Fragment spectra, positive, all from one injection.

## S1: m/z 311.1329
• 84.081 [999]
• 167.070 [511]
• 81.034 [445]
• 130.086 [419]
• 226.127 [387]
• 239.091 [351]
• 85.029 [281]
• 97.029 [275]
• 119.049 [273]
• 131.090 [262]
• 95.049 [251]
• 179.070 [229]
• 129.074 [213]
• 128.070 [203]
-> Low-mass fragments fit 85.029 C4H5O2+, 84.081 C5H10N+. Retention time: 0.2 min.

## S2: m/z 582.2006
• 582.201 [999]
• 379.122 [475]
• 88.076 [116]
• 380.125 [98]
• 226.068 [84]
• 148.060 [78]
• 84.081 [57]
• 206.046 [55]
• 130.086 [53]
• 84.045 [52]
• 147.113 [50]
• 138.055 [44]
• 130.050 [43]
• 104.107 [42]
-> Ion C21H37NNaO16+, likely [M+Na]+ of C21H37NO16; structure open. Retention time: 0.3 min.
Structure candidates for C21H37NO16 [M+Na]+, most likely first: COC1OC(CO)C(O)C(OC2OC(CO)C(O)C(O)C2OC2OC(CO)C(O)C(O)C2NC(C)=O)C1O (15%); COC1C(COC2OC(CO)C(O)C(O)C2OC2OC(CO)C(O)C(O)C2NC(C)=O)OC(O)C(O)C1O (8%); COC1C(O)C(OC2C(CO)OC(O)C(O)C2O)OC(CO)C1OC1OC(CO)C(O)C(O)C1NC(C)=O (6%); COC1C(O)C(CO)OC(OCC2OC(O)C(O)C(O)C2O)C1OC1OC(CO)C(O)C(O)C1NC(C)=O (6%); something else (65%)
Peaks: 582.201: precursor; 379.122: C13H24NaO11+; 226.068: C8H13NNaO5+; 206.046: C10H8NO4+; 148.060: C5H10NO4+; 138.055: C7H8NO2+; 130.086: C6H12NO2+; 130.050: C5H8NO3+; 104.107: C5H14NO+; 88.076: C4H10NO+; 84.081: C5H10N+; 84.045: C4H6NO+

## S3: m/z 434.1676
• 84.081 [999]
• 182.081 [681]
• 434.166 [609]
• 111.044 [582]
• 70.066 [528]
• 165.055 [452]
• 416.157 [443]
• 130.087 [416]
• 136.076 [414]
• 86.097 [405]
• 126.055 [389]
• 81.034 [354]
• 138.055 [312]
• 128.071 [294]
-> Mass differences fit H2O to 416.157. Tentative formulas, best first: C18H28NO11+ 0.56. Under C18H28NO11+: main product ions: 416.157 C18H26NO10+, 182.081 C9H12NO3+, 165.055 C9H9O3+, 138.055 C7H8NO2+, 136.076 C8H10NO+, 130.087 C6H12NO2+, 128.071 C6H10NO2+, 126.055 C6H8NO2+, 111.044 C6H7O2+, 86.097 C5H12N+, 84.081 C5H10N+, 81.034 C5H5O+, 70.066 C4H8N+. Retention time: 0.4 min.

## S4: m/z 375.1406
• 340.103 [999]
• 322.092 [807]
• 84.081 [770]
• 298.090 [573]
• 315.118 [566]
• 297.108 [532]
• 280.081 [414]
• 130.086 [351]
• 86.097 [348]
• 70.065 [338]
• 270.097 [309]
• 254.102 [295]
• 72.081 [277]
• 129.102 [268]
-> Mass differences fit H2O + NH3 to 340.103, C2H4O2 to 315.118. Low-mass fragments fit 86.097 C5H12N+, 84.081 C5H10N+, 72.081 C4H10N+, 70.065 C4H8N+. Tentative formulas, best first: C15H23N2O9+ 0.44. Retention time: 0.4 min.

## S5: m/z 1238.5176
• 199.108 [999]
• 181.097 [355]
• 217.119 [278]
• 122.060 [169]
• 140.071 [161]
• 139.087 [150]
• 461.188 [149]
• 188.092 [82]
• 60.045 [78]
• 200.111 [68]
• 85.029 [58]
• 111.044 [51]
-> Low-mass fragments fit 85.029 C4H5O2+, 60.045 C2H6NO+. Retention time: 0.4 min.

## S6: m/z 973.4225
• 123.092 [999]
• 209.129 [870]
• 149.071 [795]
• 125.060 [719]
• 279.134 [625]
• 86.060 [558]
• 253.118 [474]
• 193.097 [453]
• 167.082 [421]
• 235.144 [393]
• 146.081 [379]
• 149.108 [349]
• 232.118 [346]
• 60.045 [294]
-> Low-mass fragments fit 149.108 C9H13N2+, 146.081 C6H12NO3+, 123.092 C7H11N2+, 86.060 C4H8NO+, 60.045 C2H6NO+. Retention time: 0.5 min.

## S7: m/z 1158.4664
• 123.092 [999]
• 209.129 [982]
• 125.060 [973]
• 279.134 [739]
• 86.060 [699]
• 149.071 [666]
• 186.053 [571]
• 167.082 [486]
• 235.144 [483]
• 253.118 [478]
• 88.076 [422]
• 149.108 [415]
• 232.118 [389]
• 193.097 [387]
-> Ion formula probably C60H68N7O17+. Retention time: 0.5 min.
Peaks: 235.144: C13H19N2O2+; 232.118: C10H18NO5+; 209.129: C11H17N2O2+; 193.097: C10H13N2O2+; 186.053: C7H4N7+; 167.082: C8H11N2O2+; 149.108: C9H13N2+; 149.071: C8H9N2O+; 125.060: C7H9O2+; 123.092: C7H11N2+; 88.076: C4H10NO+; 86.060: C4H8NO+

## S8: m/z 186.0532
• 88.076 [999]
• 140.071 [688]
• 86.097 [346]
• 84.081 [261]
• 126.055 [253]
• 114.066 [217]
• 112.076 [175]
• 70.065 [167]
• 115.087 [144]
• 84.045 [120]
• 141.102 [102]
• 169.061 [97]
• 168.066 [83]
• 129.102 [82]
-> Mass differences fit H3PO4 to 88.076. Low-mass fragments fit 88.076 C4H10NO+, 84.045 C4H6NO+. Retention time: 0.5 min.

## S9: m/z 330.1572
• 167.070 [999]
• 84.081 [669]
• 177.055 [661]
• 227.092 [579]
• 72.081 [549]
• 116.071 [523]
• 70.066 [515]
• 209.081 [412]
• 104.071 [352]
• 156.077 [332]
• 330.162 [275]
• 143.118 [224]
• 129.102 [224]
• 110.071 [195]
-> Low-mass fragments fit 116.071 C5H10NO2+, 104.071 C4H10NO2+, 84.081 C5H10N+, 72.081 C4H10N+, 70.066 C4H8N+. Retention time: 0.5 min.

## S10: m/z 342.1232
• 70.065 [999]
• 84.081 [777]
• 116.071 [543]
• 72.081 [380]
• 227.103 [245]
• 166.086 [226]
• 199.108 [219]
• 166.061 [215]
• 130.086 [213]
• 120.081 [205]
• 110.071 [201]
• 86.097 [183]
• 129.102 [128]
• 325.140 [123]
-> Low-mass fragments fit 120.081 C8H10N+, 116.071 C5H10NO2+, 86.097 C5H12N+, 84.081 C5H10N+, 72.081 C4H10N+, 70.065 C4H8N+. Retention time: 0.5 min.

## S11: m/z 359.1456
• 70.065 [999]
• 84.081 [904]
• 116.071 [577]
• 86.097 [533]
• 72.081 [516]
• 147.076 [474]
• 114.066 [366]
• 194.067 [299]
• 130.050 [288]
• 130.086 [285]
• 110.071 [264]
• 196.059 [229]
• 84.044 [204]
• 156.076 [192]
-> Ion formula probably C15H23N2O8+. Another ion of the same compound would help confirm this. Retention time: 0.5 min.
Peaks: 196.059: C9H10NO4+; 194.067: C9H10N2O3+•; 147.076: C5H11N2O3+; 130.086: C6H12NO2+; 130.050: C5H8NO3+; 116.071: C5H10NO2+; 86.097: C5H12N+; 84.081: C5H10N+; 84.044: C4H6NO+; 72.081: C4H10N+; 70.065: C4H8N+

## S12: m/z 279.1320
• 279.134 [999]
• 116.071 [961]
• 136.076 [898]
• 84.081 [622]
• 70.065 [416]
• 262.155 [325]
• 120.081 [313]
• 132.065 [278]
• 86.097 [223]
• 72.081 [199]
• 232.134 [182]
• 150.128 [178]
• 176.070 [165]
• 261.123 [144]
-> Ion formula probably C14H19N2O4+. A better scan would help confirm this. Retention time: 0.7 min.
Structure candidates for C14H18N2O4 [M+H]+, most likely first: NC(Cc1ccccc1)C(=O)N1CC(O)CC1C(=O)O (21%); something else (79%)
Peaks: 279.134: precursor; 261.123: C14H17N2O3+ loss of H2O; 176.070: C10H10NO2+; 150.128: C10H16N+; 136.076: C8H10NO+; 132.065: C5H10NO3+; 120.081: C8H10N+; 116.071: C5H10NO2+; 86.097: C5H12N+; 84.081: C5H10N+; 72.081: C4H10N+; 70.065: C4H8N+

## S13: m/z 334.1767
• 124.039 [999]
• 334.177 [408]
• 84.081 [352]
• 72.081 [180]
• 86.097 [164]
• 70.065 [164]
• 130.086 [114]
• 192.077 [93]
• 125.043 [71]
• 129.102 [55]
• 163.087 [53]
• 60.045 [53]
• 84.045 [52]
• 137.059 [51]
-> Low-mass fragments fit 86.097 C5H12N+, 84.081 C5H10N+, 84.045 C4H6NO+, 72.081 C4H10N+, 70.065 C4H8N+, 60.045 C2H6NO+. Tentative formulas, best first: C15H29NO5P+ 0.25; C17H24N3O4+ 0.14. Retention time: 0.7 min.

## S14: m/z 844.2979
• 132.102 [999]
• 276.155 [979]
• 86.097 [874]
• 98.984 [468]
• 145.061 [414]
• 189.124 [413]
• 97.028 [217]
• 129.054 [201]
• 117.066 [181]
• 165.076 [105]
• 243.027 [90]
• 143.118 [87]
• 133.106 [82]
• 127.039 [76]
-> Low-mass fragments fit 145.061 C5H9N2O3+, 117.066 C4H9N2O2+, 86.097 C5H12N+. Retention time: 0.7 min.

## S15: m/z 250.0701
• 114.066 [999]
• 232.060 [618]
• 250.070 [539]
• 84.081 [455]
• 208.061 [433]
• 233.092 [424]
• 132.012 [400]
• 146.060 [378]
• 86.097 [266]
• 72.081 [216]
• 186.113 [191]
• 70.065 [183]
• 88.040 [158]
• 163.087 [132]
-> Ion formula probably C12H12NO5+. A better scan would help confirm this. Retention time: 0.7 min.

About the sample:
Source: Mus musculus
Mass spectrometer: Q Exactive
Preparation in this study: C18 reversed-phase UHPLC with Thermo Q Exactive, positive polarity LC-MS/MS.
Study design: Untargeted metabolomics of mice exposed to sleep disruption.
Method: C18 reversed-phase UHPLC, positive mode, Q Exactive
Strain: C57BL/6N
Treatment: sleep disruption (group not specified)
Dataset: ONR MouseStudy
